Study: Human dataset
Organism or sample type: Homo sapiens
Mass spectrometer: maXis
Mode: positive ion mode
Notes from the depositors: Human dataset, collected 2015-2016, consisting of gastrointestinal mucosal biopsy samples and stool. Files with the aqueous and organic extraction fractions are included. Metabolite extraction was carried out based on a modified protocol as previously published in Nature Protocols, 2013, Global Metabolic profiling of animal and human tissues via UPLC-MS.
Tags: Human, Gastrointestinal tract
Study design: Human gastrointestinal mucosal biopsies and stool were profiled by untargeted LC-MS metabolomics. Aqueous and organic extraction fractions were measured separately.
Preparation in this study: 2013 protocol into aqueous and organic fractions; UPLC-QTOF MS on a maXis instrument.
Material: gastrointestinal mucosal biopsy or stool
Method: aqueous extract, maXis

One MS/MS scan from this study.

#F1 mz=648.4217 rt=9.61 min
130.1079 [0.061],
133.0836 [0.070],
184.0738 [1.000],
219.0697 [0.071],
223.0239 [0.064] (C10H7O6+),
280.0999 [0.066],
301.1418 [0.071],
327.2287 [0.097],
333.1917 [0.061],
335.1265 [0.305],
336.1306 [0.139],
358.9951 [0.065],
622.0118 [0.064],
648.4264 [0.097] (C33H63NO9P+ (precursor))
Assignment: Likely the lipid PS 27:0 (C33H64NO10P, [M+H-H2O]+).
